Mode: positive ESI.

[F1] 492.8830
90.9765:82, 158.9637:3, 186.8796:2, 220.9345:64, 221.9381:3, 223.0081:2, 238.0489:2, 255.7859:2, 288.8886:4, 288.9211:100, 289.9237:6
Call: Likely inorganic or metal-containing ion. RT = 0.3 min

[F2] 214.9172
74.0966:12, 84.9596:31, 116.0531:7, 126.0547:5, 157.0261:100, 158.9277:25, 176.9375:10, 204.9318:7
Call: Likely inorganic or metal-containing ion. RT = 2.3 min

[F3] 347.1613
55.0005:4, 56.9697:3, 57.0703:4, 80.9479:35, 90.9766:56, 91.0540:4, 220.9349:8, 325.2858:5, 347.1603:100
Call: No annotation. RT = 5.0 min

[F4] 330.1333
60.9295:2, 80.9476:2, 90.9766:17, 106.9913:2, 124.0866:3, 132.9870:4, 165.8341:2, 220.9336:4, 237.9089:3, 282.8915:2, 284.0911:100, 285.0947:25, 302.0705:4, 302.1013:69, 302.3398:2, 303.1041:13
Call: Ion formula probably C18H20NO5+. This ion alone may not settle the call. RT = 3.6 min.
Fragment ions: m/z 302.1013 C16H16NO5+ (loss of C2H4) | m/z 284.0911 C16H14NO4+ (loss of C2H6O)

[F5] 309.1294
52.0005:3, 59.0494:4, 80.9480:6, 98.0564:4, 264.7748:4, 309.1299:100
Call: Ion formula probably C14H22NaO6+. This ion alone may not settle the call. RT = 4.3 min

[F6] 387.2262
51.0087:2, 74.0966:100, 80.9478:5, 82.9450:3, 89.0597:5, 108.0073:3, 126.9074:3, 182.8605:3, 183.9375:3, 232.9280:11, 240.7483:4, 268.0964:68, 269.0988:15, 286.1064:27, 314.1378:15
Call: C22H31N2O4+; most likely C22H30N2O4 as [M+H]+. No structure assigned. RT = 4.7 min.
Fragment ions: m/z 314.1378 C18H20NO4+ (loss of C4H11N) | m/z 286.1064 C16H16NO4+ | m/z 74.0966 C4H12N+

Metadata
Acquired on: Q Exactive
This injection: method: C18 UHPLC, Q Exactive, positive mode; run type: blank
Project: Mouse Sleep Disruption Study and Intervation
